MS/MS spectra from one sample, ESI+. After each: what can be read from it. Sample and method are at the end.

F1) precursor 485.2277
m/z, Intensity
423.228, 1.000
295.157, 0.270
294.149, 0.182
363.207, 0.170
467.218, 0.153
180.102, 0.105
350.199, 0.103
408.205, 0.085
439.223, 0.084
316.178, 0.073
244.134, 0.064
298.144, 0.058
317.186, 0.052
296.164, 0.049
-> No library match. Candidate ion formulas, none certain: C26H33N2O7+ (score 0.88, explains 100%). If right, neutral C26H32N2O7, [M+H]+. If C26H33N2O7+: fragment formulas: 467.218 C26H31N2O6+, 439.223 C25H31N2O5+, 423.228 C25H31N2O4+, 363.207 C23H27N2O2+, 317.186 C18H25N2O3+, 298.144 C18H20NO3+, 296.164 C19H22NO2+, 294.149 C19H20NO2+, 244.134 C15H18NO2+, 180.102 C10H14NO2+. Neutral losses: H2O to 467.218. RT 3.7 min.

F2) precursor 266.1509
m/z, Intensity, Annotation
266.150, 1.000, precursor
220.145, 0.314, C12H18N3O+ (loss of CH2O2)
143.086, 0.109, C11H11+ (loss of C2H9N3O3)
189.091, 0.071, C12H13O2+ (loss of CH7N3O)
117.070, 0.071, C9H9+ (loss of C4H11N3O3)
133.101, 0.048, C10H13+ (loss of C3H7N3O3)
161.096, 0.042, C11H13O+ (loss of C2H7N3O2)
192.150, 0.041, C11H18N3+ (loss of C2H2O3)
224.128, 0.035, C12H18NO3+ (loss of CH2N2)
145.101, 0.027, C11H13+ (loss of C2H7N3O3)
171.080, 0.025, C12H11O+ (loss of CH9N3O2)
119.086, 0.023, C9H11+ (loss of C4H9N3O3)
176.118, 0.021, C10H14N3+ (loss of C3H6O3)
249.124, 0.020, C13H17N2O3+ (loss of NH3)
-> C13H20N3O3+; most likely C13H19N3O3 as [M+H]+. No structure assigned. (p = 0.83). RT 3.1 min.

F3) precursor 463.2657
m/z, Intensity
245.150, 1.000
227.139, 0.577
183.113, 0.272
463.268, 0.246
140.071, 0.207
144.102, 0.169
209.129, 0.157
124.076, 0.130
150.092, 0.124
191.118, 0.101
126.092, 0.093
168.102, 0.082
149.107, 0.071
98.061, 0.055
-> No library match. Candidate ion formulas, none certain: C21H39N2O9+ (score 0.59, explains 100%). If C21H39N2O9+: fragment formulas: 245.150 C11H21N2O4+, 227.139 C11H19N2O3+, 209.129 C11H17N2O2+, 191.118 C11H15N2O+, 183.113 C9H15N2O2+, 168.102 C9H14NO2+, 150.092 C9H12NO+, 149.107 C9H13N2+, 144.102 C7H14NO2+, 140.071 C7H10NO2+, 126.092 C7H12NO+, 124.076 C7H10NO+, 98.061 C5H8NO+. RT 3.7 min.

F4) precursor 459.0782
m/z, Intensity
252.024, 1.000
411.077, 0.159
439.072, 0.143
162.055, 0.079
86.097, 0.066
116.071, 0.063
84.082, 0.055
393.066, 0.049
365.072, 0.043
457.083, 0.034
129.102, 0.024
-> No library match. Formula: undetermined. Neutral losses: HF to 439.072, CH4S to 411.077. Fragments with one fitting formula: 116.071 C5H10NO2+, 86.097 C5H12N+, 84.082 C5H10N+. RT 2.8 min.

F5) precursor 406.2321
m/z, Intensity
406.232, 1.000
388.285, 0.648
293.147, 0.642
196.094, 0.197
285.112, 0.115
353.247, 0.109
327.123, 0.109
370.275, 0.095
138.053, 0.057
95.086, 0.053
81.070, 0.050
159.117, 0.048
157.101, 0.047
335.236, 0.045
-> C19H33N3NaO5+; most likely C19H33N3O5 as [M+Na]+. No structure assigned. RT 5.3 min.

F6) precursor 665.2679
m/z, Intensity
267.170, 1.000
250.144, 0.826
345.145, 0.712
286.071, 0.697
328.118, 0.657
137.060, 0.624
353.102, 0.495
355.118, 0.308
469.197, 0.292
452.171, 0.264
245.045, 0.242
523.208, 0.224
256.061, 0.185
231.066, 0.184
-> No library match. Candidate ion formulas, none certain: C30H41N4O13+ (score 0.10, explains 100%). RT 5.1 min.

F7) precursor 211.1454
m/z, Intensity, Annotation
211.144, 1.000, precursor
123.056, 0.270, C6H7N2O+ (loss of C5H12O)
193.135, 0.175, 
133.101, 0.080, C10H13+ (loss of CH6N2O2)
141.066, 0.057, C6H9N2O2+ (loss of C5H10)
147.117, 0.049, 
81.034, 0.038, C5H5O+ (loss of C6H14N2O)
91.055, 0.037, C7H7+ (loss of C4H12N2O2)
175.112, 0.036, 
119.086, 0.032, C9H11+ (loss of C2H8N2O2)
151.112, 0.032, C10H15O+ (loss of CH4N2O)
157.101, 0.030, 
81.071, 0.029, C6H9+ (loss of C5H10N2O2)
95.050, 0.026, C6H7O+ (loss of C5H12N2O)
-> C11H19N2O2+; most likely C11H18N2O2 as [M+H]+. No structure assigned. (p = 0.75). RT 4.0 min.

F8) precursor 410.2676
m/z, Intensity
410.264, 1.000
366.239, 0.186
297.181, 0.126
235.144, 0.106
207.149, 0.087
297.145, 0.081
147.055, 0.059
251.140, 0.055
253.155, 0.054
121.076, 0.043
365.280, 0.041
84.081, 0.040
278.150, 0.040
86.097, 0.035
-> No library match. Formula: undetermined. Fragments with one fitting formula: 121.076 C7H9N2+, 86.097 C5H12N+, 84.081 C5H10N+. RT 4.6 min.

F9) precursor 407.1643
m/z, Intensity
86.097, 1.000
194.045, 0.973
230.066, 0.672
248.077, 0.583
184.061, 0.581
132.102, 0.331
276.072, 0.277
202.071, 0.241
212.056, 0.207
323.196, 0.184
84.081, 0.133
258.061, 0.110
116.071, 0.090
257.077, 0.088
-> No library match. Candidate ion formulas, none certain: C16H27N2O10+ (score 0.27, explains 96%). Fragments with one fitting formula: 132.102 C6H14NO2+, 116.071 C5H10NO2+, 86.097 C5H12N+, 84.081 C5H10N+. RT 3.1 min.

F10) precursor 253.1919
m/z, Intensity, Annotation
253.191, 1.000, precursor
167.155, 0.117, C10H19N2+ (loss of C4H6O2)
235.133, 0.087, 
123.081, 0.086, C8H11O+ (loss of C6H14N2O)
95.086, 0.060, C7H11+ (loss of C7H14N2O2)
97.076, 0.042, C5H9N2+ (loss of C9H16O2)
207.135, 0.040, 
189.127, 0.039, C13H17O+ (loss of CH8N2O)
144.081, 0.037, 
87.045, 0.037, C4H7O2+ (loss of C10H18N2)
217.122, 0.036, 
81.071, 0.035, C6H9+ (loss of C8H16N2O2)
189.094, 0.035, 
84.082, 0.028, C5H10N+ (loss of C9H15NO2)
-> Tentative composition C14H25N2O2+. This spectrum alone may not be enough to confirm it. (p = 0.70). RT 4.1 min.

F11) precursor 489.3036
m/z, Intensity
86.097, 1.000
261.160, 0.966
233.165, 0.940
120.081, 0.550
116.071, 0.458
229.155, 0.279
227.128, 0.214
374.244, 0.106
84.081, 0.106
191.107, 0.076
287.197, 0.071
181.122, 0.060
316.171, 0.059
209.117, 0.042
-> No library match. Formula: undetermined. Fragments with one fitting formula: 120.081 C8H10N+, 116.071 C5H10NO2+, 86.097 C5H12N+, 84.081 C5H10N+. RT 5.0 min.

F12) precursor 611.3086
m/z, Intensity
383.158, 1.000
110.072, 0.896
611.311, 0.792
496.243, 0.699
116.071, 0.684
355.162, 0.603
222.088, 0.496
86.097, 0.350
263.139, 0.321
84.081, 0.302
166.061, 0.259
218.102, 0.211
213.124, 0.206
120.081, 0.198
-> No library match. Formula: undetermined. Fragments with one fitting formula: 120.081 C8H10N+, 116.071 C5H10NO2+, 110.072 C5H8N3+, 86.097 C5H12N+, 84.081 C5H10N+. RT 3.3 min.

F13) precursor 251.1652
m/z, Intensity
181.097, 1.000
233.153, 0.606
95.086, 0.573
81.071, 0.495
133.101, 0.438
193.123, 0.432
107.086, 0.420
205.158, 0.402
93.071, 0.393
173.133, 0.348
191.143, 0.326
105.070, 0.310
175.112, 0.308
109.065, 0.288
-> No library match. Formula: undetermined. Neutral losses: C2H4O2 to 191.143. Fragments with one fitting formula: 173.133 C13H17+, 133.101 C10H13+, 109.065 C7H9O+, 107.086 C8H11+, 105.070 C8H9+, 95.086 C7H11+, 93.071 C7H9+, 81.071 C6H9+. RT 3.8 min.

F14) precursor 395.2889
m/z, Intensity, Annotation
377.280, 1.000, C22H37N2O3+ (loss of H2O)
395.290, 0.975, precursor
359.269, 0.677, C22H35N2O2+ (loss of 2 H2O)
342.243, 0.351, C22H32NO2+ (loss of 2 H2O + NH3)
120.081, 0.341, C8H10N+
116.071, 0.298, C5H10NO2+
271.170, 0.265, 
377.231, 0.260, 
166.086, 0.236, C9H12NO2+
243.174, 0.142, 
253.159, 0.139, 
202.107, 0.134, C9H16NO4+ (loss of C13H23N)
86.097, 0.128, C5H12N+
121.101, 0.119, C9H13+
-> C22H39N2O4+; most likely C22H38N2O4 as [M+H]+. No structure assigned. (p = 0.89). RT 5.0 min.

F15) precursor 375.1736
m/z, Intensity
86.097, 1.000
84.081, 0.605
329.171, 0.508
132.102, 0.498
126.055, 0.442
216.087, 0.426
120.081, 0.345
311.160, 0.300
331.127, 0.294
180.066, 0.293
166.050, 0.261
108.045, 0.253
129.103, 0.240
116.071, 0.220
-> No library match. Formula: undetermined. Fragments with one fitting formula: 132.102 C6H14NO2+, 129.103 C6H13N2O+, 126.055 C6H8NO2+, 120.081 C8H10N+, 116.071 C5H10NO2+, 108.045 C6H6NO+, 86.097 C5H12N+, 84.081 C5H10N+. RT 3.4 min.

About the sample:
Source: Mus musculus
Acquired on: Q Exactive
Study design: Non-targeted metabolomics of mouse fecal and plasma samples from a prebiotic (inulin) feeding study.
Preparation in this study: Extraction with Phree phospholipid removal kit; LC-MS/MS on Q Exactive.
Sample metadata: treatment: inulin prebiotic; extract: Phree phospholipid removal kit; material: feces
Study: Plasma and Fecal Samples
